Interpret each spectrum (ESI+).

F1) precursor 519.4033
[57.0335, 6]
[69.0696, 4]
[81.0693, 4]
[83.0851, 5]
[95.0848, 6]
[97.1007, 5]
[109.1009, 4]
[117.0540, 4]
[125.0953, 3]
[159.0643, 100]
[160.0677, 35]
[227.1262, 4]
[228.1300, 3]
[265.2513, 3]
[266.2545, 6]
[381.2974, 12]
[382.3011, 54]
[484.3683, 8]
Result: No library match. Formula: undetermined. By mass alone: 159.0643 C7H11O4+, 97.1007 C7H13+, 95.0848 C7H11+, 83.0851 C6H11+, 57.0335 C3H5O+. Elutes at 11.4 min.

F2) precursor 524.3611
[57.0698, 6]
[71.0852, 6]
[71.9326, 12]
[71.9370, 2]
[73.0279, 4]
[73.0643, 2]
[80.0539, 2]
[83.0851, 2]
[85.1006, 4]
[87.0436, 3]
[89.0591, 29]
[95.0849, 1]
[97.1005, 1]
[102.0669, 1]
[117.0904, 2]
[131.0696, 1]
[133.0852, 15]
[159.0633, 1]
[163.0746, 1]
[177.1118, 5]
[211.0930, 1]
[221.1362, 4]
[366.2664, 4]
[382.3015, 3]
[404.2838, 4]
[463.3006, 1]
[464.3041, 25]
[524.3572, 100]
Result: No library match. Formula: undetermined. By mass alone: 133.0852 C6H13O3+, 117.0904 C6H13O2+, 89.0591 C4H9O2+, 87.0436 C4H7O2+, 85.1006 C6H13+, 83.0851 C6H11+, 73.0643 C4H9O+, 73.0279 C3H5O2+, 71.0852 C5H11+, 57.0698 C4H9+. Often a marker: 133.0852 (polyethylene glycol unit), 89.0591 (polyethylene glycol unit); isomers are possible. Elutes at 11.5 min.

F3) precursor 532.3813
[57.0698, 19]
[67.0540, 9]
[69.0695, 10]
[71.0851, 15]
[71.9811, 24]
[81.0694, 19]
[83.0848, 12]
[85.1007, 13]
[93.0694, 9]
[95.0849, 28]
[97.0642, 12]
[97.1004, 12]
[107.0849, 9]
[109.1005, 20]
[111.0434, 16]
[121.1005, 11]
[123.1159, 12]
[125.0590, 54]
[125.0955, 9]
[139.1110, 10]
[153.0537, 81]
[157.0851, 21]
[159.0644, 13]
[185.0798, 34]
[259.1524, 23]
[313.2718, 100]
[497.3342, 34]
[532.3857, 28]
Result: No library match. Formula: undetermined. By mass alone: 159.0644 C7H11O4+, 157.0851 C8H13O3+, 153.0537 C8H9O3+, 139.1110 C9H15O+, 125.0955 C8H13O+, 125.0590 C7H9O2+, 123.1159 C9H15+, 111.0434 C6H7O2+, 109.1005 C8H13+, 107.0849 C8H11+, 97.1004 C7H13+, 97.0642 C6H9O+, 95.0849 C7H11+, 93.0694 C7H9+, 85.1007 C6H13+, 83.0848 C6H11+, 81.0694 C6H9+, 71.0851 C5H11+, 69.0695 C5H9+, 67.0540 C5H7+, 57.0698 C4H9+. Elutes at 11.5 min.

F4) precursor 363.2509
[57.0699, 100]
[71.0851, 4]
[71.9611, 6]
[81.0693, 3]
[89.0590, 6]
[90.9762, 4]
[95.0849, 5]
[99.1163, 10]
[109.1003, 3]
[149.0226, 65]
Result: [M+H]+ of C22H34O4; a weak lead is Diheptyl phthalate, CCCCCCCOC(=O)c1ccccc1C(=O)OCCCCCCC or something close to it. Class: Benzene and substituted derivatives. Elutes at 11.5 min.
Assigned peaks: 149.0226 = C8H5O3+; 99.1163 = C7H15+; 95.0849 = C7H11+; 57.0699 = C4H9+
Chance of each structure for C22H34O4 [M+H]+: 30% Diisoheptyl phthalate, CC(C)CCCCOC(=O)c1ccccc1C(=O)OCCCCC(C)C; 13% Diheptyl phthalate, CCCCCCCOC(=O)c1ccccc1C(=O)OCCCCCCC; 8% bis(4,4-dimethylpentyl) benzene-1,2-dicarboxylate, CC(C)(C)CCCOC(=O)c1ccccc1C(=O)OCCCC(C)(C)C; 5% bis(2-ethylpentyl) benzene-1,2-dicarboxylate, CCCC(CC)COC(=O)c1ccccc1C(=O)OCC(CC)CCC; 5% bis(4-methylhexyl) benzene-1,2-dicarboxylate, CCC(C)CCCOC(=O)c1ccccc1C(=O)OCCCC(C)CC; 39% not listed

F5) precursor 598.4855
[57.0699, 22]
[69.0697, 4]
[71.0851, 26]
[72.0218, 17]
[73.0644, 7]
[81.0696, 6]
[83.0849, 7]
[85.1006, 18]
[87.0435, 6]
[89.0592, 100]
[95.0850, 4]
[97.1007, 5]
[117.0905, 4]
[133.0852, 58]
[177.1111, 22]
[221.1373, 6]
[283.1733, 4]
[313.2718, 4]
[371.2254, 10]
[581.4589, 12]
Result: [M+NH4]+ of C31H64O9; a weak lead is CCCCCCCCCCCCCCCOCCOCCOCCOCCOCCOCCOCCOCCO or something close to it. Class: Organooxygen compounds. Elutes at 11.5 min.
Assigned peaks: 581.4589 = C31H65O9+ (NH3 lost); 371.2254 = C16H35O9+; 117.0905 = C6H13O2+; 97.1007 = C7H13+; 87.0435 = C4H7O2+; 85.1006 = C6H13+; 83.0849 = C6H11+; 81.0696 = C6H9+; 73.0644 = C4H9O+; 71.0851 = C5H11+; 69.0697 = C5H9+; 57.0699 = C4H9+
Chance of each structure for C31H64O9 [M+NH4]+: 63% CCCCCCCCCCCCCCCOCCOCCOCCOCCOCCOCCOCCOCCO; 37% not listed

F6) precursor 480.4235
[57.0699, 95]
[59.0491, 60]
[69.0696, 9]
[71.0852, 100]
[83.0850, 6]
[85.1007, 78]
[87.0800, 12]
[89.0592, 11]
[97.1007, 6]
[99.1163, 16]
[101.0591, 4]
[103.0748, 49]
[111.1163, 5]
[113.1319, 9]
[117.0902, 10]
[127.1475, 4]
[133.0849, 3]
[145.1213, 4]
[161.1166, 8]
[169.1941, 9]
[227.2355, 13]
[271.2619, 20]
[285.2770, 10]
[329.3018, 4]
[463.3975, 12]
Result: [M+NH4]+ of C26H54O6; a weak lead is CCCCCCCCCCCCCOCC(C)OCC(C)OCC(C)OCCOCCO or something close to it. Class: Organooxygen compounds. Elutes at 11.6 min.
Assigned peaks: 463.3975 = C26H55O6+ (NH3 lost); 227.2355 = C15H31O+; 169.1941 = C12H25+; 161.1166 = C8H17O3+; 117.0902 = C6H13O2+; 113.1319 = C8H17+; 111.1163 = C8H15+; 103.0748 = C5H11O2+; 99.1163 = C7H15+; 97.1007 = C7H13+; 87.0800 = C5H11O+; 85.1007 = C6H13+; 83.0850 = C6H11+; 71.0852 = C5H11+; 69.0696 = C5H9+; 59.0491 = C3H7O+; 57.0699 = C4H9+
Chance of each structure for C26H54O6 [M+NH4]+: 35% CCCCCCCCCCCCCOCC(C)OCC(C)OCC(C)OCCOCCO; 5% CCCCCCCCCCCCCCOCC(C)OCC(C)OCCOCCOCCO; 60% not listed

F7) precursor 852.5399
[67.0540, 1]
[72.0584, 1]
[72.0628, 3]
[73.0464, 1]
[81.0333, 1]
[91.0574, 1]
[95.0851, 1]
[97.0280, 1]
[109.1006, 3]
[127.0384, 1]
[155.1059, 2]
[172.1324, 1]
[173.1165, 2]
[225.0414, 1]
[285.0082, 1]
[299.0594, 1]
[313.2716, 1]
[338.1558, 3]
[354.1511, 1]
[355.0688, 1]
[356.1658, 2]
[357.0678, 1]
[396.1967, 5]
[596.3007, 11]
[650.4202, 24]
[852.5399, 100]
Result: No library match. Formula: undetermined. By mass alone: 173.1165 C9H17O3+, 155.1059 C9H15O2+, 109.1006 C8H13+, 67.0540 C5H7+. Elutes at 11.6 min.

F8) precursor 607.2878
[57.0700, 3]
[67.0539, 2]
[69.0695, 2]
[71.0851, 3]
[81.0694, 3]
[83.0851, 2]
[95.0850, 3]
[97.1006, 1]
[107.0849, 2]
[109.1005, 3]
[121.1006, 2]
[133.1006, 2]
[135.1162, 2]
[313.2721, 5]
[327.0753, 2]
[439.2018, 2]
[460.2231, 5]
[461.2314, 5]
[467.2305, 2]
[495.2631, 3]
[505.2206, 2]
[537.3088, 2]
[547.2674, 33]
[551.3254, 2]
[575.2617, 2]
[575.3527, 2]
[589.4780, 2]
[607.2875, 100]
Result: Tentative composition C36H39N4O5+. Elutes at 11.6 min.
Assigned peaks: 607.2875 = C36H39N4O5+ precursor; 575.2617 = C35H35N4O4+ (CH4O lost); 547.2674 = C34H35N4O3+ (C2H4O2 lost); 505.2206 = C31H29N4O3+; 467.2305 = C30H31N2O3+; 461.2314 = C30H29N4O+; 327.0753 = C20H11N2O3+; 135.1162 = C10H15+; 133.1006 = C10H13+; 109.1005 = C8H13+; 107.0849 = C8H11+; 95.0850 = C7H11+; 83.0851 = C6H11+; 81.0694 = C6H9+; 71.0851 = C5H11+; 69.0695 = C5H9+; 67.0539 = C5H7+; 57.0700 = C4H9+

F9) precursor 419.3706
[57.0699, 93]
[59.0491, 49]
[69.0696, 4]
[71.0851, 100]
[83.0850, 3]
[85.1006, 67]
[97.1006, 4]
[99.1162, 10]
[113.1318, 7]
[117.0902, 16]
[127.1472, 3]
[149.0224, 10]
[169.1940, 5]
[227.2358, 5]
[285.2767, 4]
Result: [M+H]+ of C24H50O5; a weak lead is CCCCCCCCCCCCOCC(C)OCC(C)OCC(C)OCC(C)O or something close to it. Class: Organooxygen compounds. Elutes at 11.7 min.
Assigned peaks: 285.2767 = C18H37O2+; 227.2358 = C15H31O+; 169.1940 = C12H25+; 117.0902 = C6H13O2+; 113.1318 = C8H17+; 99.1162 = C7H15+; 85.1006 = C6H13+; 71.0851 = C5H11+; 69.0696 = C5H9+; 59.0491 = C3H7O+; 57.0699 = C4H9+
Chance of each structure for C24H50O5 [M+H]+: 54% CCCCCCCCCCCCOCC(C)OCC(C)OCC(C)OCC(C)O; 20% 2-[2-[2-(2-dodecoxypropoxy)propoxy]propoxy]propan-1-ol, CCCCCCCCCCCCOC(C)COC(C)COC(C)COC(C)CO; 26% not listed

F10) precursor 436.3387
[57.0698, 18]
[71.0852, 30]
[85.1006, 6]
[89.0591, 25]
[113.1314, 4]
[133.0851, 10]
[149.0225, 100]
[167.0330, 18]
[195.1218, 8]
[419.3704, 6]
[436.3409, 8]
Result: Ion C26H46NO4+, likely [M+NH4]+ of C26H42O4; structure open. Class: Benzene and substituted derivatives. Elutes at 11.9 min.
Assigned peaks: 436.3409 = C26H46NO4+ precursor; 167.0330 = C8H7O4+; 149.0225 = C8H5O3+; 113.1314 = C8H17+; 85.1006 = C6H13+; 71.0852 = C5H11+; 57.0698 = C4H9+
Chance of each structure for C26H42O4 [M+NH4]+: 11% Dinonyl phthalate, CCCCCCCCCOC(=O)c1ccccc1C(=O)OCCCCCCCCC; 5% Octyl decyl phthalate, CCCCCCCCCCOC(=O)c1ccccc1C(=O)OCCCCCCCC; 4% 1-O-heptyl 2-O-undecyl benzene-1,2-dicarboxylate, CCCCCCCCCCCOC(=O)c1ccccc1C(=O)OCCCCCCC; 3% bis(2-ethylheptyl) benzene-1,2-dicarboxylate, CCCCCC(CC)COC(=O)c1ccccc1C(=O)OCC(CC)CCCCC; 77% not listed

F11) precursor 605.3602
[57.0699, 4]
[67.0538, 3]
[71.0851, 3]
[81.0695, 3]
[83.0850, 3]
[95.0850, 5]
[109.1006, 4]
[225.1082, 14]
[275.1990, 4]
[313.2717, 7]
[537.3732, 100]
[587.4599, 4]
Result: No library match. Tentative formulas, best first: C36H54NaO4S+, score 0.08. By mass alone: 95.0850 C7H11+. Elutes at 12.0 min.

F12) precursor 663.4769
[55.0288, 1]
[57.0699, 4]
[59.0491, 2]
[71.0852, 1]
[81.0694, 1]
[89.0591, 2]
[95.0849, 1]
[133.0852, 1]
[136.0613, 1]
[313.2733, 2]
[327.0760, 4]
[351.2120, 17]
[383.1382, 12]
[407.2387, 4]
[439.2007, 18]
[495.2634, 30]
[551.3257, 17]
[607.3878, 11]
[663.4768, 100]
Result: Ion C37H68NaO8+, likely [M+Na]+ of C37H68O8; structure open. Elutes at 12.0 min.

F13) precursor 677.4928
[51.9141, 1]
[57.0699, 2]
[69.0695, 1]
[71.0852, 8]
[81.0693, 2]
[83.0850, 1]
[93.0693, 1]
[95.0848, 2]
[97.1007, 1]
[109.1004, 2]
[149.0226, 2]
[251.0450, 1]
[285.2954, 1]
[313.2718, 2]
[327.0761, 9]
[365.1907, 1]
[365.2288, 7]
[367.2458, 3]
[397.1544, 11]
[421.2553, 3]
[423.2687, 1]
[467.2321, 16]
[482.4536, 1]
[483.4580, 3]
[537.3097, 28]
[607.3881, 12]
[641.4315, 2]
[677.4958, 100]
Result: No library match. Formula: undetermined. By mass alone: 109.1004 C8H13+, 95.0848 C7H11+, 81.0693 C6H9+, 71.0852 C5H11+, 57.0699 C4H9+. Elutes at 12.0 min.

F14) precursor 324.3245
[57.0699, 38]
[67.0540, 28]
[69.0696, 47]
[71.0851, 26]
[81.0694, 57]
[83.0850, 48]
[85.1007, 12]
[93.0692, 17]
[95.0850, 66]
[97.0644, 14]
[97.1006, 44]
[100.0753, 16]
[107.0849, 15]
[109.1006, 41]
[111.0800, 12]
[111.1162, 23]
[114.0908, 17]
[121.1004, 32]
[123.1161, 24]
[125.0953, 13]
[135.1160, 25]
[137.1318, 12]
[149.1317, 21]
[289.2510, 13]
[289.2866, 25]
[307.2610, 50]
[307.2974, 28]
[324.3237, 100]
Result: Ion C21H42NO+, likely [M+H]+ of C21H41NO; structure open. Elutes at 12.0 min.
Assigned peaks: 324.3237 = C21H42NO+ precursor; 307.2974 = C21H39O+ (NH3 lost); 289.2866 = C21H37+ (H2O + NH3 lost); 149.1317 = C11H17+; 137.1318 = C10H17+; 135.1160 = C10H15+; 125.0953 = C8H13O+; 123.1161 = C9H15+; 114.0908 = C6H12NO+; 111.1162 = C8H15+; 111.0800 = C7H11O+; 109.1006 = C8H13+; 107.0849 = C8H11+; 100.0753 = C5H10NO+; 97.1006 = C7H13+; 97.0644 = C6H9O+; 95.0850 = C7H11+; 93.0692 = C7H9+; 85.1007 = C6H13+; 83.0850 = C6H11+; 81.0694 = C6H9+; 71.0851 = C5H11+; 69.0696 = C5H9+; 67.0540 = C5H7+; 57.0699 = C4H9+

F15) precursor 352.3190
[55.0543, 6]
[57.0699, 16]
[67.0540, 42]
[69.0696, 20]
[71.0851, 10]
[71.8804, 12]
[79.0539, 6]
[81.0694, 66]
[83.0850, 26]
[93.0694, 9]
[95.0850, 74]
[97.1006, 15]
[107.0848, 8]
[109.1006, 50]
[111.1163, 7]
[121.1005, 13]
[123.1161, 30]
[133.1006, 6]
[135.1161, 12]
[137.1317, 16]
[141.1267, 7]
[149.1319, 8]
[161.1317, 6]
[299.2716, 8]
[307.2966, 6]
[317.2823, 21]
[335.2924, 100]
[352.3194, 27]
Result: A weak lead: FA 22:3, C22H38O2, [M+NH4]+. Elutes at 12.1 min.
Assigned peaks: 352.3194 = C22H42NO2+ precursor; 335.2924 = C22H39O2+ (NH3 lost); 317.2823 = C22H37O+ (H2O + NH3 lost); 299.2716 = C22H35+ (2 H2O + NH3 lost); 161.1317 = C12H17+; 149.1319 = C11H17+; 141.1267 = C9H17O+; 137.1317 = C10H17+; 135.1161 = C10H15+; 133.1006 = C10H13+; 123.1161 = C9H15+; 111.1163 = C8H15+; 109.1006 = C8H13+; 107.0848 = C8H11+; 97.1006 = C7H13+; 95.0850 = C7H11+; 93.0694 = C7H9+; 83.0850 = C6H11+; 81.0694 = C6H9+; 79.0539 = C6H7+; 71.0851 = C5H11+; 69.0696 = C5H9+; 67.0540 = C5H7+; 57.0699 = C4H9+; 55.0543 = C4H7+

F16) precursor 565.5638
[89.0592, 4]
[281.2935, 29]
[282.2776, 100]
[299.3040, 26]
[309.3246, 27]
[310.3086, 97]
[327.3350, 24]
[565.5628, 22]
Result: Likely N-[2-(hexadecanoylamino)ethyl]octadecanamide, CCCCCCCCCCCCCCCCCC(=O)NCCNC(=O)CCCCCCCCCCCCCCC or a close isomer (C36H72N2O2, [M+H]+). Class: Fatty Acyls. Elutes at 12.1 min.
Assigned peaks: 565.5628 = C36H73N2O2+ precursor; 327.3350 = C20H43N2O+; 310.3086 = C20H40NO+; 309.3246 = C20H41N2+; 299.3040 = C18H39N2O+; 282.2776 = C18H36NO+; 281.2935 = C18H37N2+
Chance of each structure for C36H72N2O2 [M+H]+: 73% N-[2-(hexadecanoylamino)ethyl]octadecanamide, CCCCCCCCCCCCCCCCCC(=O)NCCNC(=O)CCCCCCCCCCCCCCC; 27% not listed

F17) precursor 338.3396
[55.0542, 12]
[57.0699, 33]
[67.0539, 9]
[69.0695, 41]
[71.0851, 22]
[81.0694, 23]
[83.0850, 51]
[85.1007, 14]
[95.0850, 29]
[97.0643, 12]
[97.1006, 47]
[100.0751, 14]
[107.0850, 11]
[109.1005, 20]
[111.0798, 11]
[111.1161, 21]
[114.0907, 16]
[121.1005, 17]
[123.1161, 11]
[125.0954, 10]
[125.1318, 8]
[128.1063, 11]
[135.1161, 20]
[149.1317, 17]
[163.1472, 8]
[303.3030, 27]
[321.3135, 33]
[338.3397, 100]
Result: Ion C22H44NO+, likely [M+H]+ of C22H43NO; structure open. Class: Fatty Acyls. Elutes at 12.1 min.
Assigned peaks: 338.3397 = C22H44NO+ precursor; 321.3135 = C22H41O+ (NH3 lost); 303.3030 = C22H39+ (H2O + NH3 lost); 163.1472 = C12H19+; 149.1317 = C11H17+; 135.1161 = C10H15+; 128.1063 = C7H14NO+; 125.1318 = C9H17+; 125.0954 = C8H13O+; 123.1161 = C9H15+; 114.0907 = C6H12NO+; 111.1161 = C8H15+; 111.0798 = C7H11O+; 109.1005 = C8H13+; 107.0850 = C8H11+; 100.0751 = C5H10NO+; 97.1006 = C7H13+; 97.0643 = C6H9O+; 95.0850 = C7H11+; 85.1007 = C6H13+; 83.0850 = C6H11+; 81.0694 = C6H9+; 71.0851 = C5H11+; 69.0695 = C5H9+; 67.0539 = C5H7+; 57.0699 = C4H9+; 55.0542 = C4H7+

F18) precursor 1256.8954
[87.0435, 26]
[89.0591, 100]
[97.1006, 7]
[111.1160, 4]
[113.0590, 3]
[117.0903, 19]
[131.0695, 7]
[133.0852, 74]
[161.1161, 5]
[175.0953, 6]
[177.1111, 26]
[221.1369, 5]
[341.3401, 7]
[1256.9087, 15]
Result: Ion C62H130NO23+, likely [M+NH4]+ of C62H126O23; structure open. Elutes at 12.1 min.
Assigned peaks: 1256.9087 = C62H130NO23+ precursor; 341.3401 = C22H45O2+; 221.1369 = C10H21O5+; 177.1111 = C8H17O4+; 175.0953 = C8H15O4+; 161.1161 = C8H17O3+; 133.0852 = C6H13O3+; 131.0695 = C6H11O3+; 117.0903 = C6H13O2+; 111.1160 = C8H15+; 97.1006 = C7H13+; 89.0591 = C4H9O2+; 87.0435 = C4H7O2+
Chance of each structure for C62H126O23 [M+NH4]+: 41% CCCCCCCCCCCCCCCCCCOCCOCCOCCOCCOCCOCCOCCOCCOCCOCCOCCOCCOCCOCCOCCOCCOCCOCCOCCOCCOCCOCCO; 59% not listed

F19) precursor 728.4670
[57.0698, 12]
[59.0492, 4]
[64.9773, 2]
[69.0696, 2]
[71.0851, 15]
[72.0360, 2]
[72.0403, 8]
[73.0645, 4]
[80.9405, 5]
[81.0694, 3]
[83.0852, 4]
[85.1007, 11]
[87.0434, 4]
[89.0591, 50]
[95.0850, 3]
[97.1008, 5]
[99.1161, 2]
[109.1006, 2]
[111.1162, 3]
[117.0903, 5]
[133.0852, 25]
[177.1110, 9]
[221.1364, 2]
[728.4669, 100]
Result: A weak lead: HexCer 31:1;O4, C37H71NO10, [M+K]+. Another ion of the same compound would help confirm this. Elutes at 12.2 min.
Assigned peaks: 728.4669 = C37H71KNO10+ precursor; 117.0903 = C6H13O2+; 111.1162 = C8H15+; 109.1006 = C8H13+; 99.1161 = C7H15+; 97.1008 = C7H13+; 95.0850 = C7H11+; 87.0434 = C4H7O2+; 85.1007 = C6H13+; 83.0852 = C6H11+; 81.0694 = C6H9+; 73.0645 = C4H9O+; 71.0851 = C5H11+; 69.0696 = C5H9+; 59.0492 = C3H7O+; 57.0698 = C4H9+

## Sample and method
Listed for the study as a whole: environmental samples, Synechococcus
Instrument: Q Exactive Plus
Preparation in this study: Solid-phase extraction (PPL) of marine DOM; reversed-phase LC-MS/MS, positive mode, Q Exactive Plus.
This injection: method: positive mode MS2, Q Exactive Plus; material: marine dissolved organic matter mixed with algal extract
Dataset: DOM Inter-Laboratory-LCMS-2021-Lab030
Keywords: DOM, Interlab study
MassIVE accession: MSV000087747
